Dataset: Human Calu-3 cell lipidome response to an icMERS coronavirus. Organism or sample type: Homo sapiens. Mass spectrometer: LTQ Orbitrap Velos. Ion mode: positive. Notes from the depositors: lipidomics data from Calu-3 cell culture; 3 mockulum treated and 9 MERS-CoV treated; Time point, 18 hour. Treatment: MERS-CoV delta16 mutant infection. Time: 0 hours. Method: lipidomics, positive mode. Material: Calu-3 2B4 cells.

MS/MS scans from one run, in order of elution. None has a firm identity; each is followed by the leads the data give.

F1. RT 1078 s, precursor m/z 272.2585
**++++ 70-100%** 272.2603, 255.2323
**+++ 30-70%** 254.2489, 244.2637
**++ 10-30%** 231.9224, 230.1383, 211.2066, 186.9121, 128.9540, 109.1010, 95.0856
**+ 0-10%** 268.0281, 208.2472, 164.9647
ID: Tentatively the lipid NAE 14:0 (C16H33NO2, [M+H]+).
Assigned peaks: 272.2603 precursor; 255.2323 C16H31O2+ loss of NH3; 254.2489 C16H32NO+ loss of H2O; 244.2637 C15H34NO+ loss of CO; 211.2066 C14H27O+ loss of C2H7NO; 109.1010 C8H13+; 95.0856 C7H11+

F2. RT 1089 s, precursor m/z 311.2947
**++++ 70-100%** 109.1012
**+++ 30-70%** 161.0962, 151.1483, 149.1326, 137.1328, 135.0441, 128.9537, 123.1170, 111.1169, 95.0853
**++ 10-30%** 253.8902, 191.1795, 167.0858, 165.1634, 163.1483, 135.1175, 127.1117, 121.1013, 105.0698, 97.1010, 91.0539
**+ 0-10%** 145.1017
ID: Likely formula C20H38O2 ([M+H]+, ion C20H39O2+).
Assigned peaks: 165.1634 C12H21+; 163.1483 C12H19+; 151.1483 C11H19+; 149.1326 C11H17+; 137.1328 C10H17+; 135.1175 C10H15+; 127.1117 C8H15O+; 123.1170 C9H15+; 121.1013 C9H13+; 111.1169 C8H15+; 109.1012 C8H13+; 105.0698 C8H9+; 97.1010 C7H13+; 95.0853 C7H11+; 91.0539 C7H7+

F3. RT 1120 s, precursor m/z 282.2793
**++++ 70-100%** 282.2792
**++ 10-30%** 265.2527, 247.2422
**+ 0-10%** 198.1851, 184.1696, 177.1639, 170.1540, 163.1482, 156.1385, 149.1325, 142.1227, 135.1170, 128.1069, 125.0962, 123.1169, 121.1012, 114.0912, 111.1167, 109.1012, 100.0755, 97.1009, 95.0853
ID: Tentatively the lipid FA 18:1 amide (C18H35NO, [M+H]+).
Assigned peaks: 282.2792 precursor; 265.2527 C18H33O+ loss of NH3; 247.2422 C18H31+ loss of H2O + NH3; 198.1851 C12H24NO+ loss of C6H12; 184.1696 C11H22NO+ loss of C7H14; 170.1540 C10H20NO+; 156.1385 C9H18NO+; 149.1325 C11H17+; 142.1227 C8H16NO+; 135.1170 C10H15+; 128.1069 C7H14NO+; 125.0962 C8H13O+; 123.1169 C9H15+; 121.1012 C9H13+; 114.0912 C6H12NO+; 111.1167 C8H15+; 109.1012 C8H13+; 100.0755 C5H10NO+; 97.1009 C7H13+; 95.0853 C7H11+

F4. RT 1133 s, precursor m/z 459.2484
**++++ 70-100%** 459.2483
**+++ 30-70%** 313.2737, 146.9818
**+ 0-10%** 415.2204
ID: Tentatively C=COP(=O)(O)OCC(O)COC(=O)CCCCCCCCCCCCCCC or a related isomer (C21H41O7P, [M+Na]+). Likely class: Glycerophospholipids.
Assigned peaks: 459.2483 precursor; 415.2204 C19H37NaO6P+ loss of C2H4O; 313.2737 C19H37O3+; 146.9818 C2H5NaO4P+
Chance of each structure for C21H41O7P [M+Na]+: C=COP(=O)(O)OCC(O)COC(=O)CCCCCCCCCCCCCCC 0.25; CCCCCCCCCCCCCCCC(=O)OCC(O)COP1(=O)OCCO1 (in silico) 0.10; not listed 0.65

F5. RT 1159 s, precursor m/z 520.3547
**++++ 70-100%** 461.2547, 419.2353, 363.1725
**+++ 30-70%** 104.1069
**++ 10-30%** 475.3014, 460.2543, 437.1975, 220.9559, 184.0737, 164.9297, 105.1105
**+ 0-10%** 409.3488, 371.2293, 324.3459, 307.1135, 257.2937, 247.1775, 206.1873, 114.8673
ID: Tentative composition C30H51NO4P+. A better scan would help confirm this.
Assigned peaks: 419.2353 C24H36O4P+; 363.1725 C20H28O4P+; 184.0737 C5H15NO4P+

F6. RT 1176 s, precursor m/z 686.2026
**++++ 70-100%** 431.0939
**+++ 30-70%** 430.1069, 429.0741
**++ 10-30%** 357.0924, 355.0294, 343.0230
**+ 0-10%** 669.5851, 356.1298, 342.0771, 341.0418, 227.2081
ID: Likely siloxane background ion. A better scan would help confirm this.

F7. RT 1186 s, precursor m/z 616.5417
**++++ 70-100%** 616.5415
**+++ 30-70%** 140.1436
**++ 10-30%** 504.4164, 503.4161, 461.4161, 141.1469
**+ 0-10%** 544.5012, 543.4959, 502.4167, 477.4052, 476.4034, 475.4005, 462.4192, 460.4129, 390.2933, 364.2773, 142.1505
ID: Likely inorganic or metal-containing ion. A better scan would help confirm this.

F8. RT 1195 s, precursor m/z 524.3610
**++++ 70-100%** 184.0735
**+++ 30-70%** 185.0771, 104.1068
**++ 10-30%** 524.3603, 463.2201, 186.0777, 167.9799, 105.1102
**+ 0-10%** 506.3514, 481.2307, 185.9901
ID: Tentative composition C26H53NO7P+. What was isolated is the M+2 isotope of that ion.
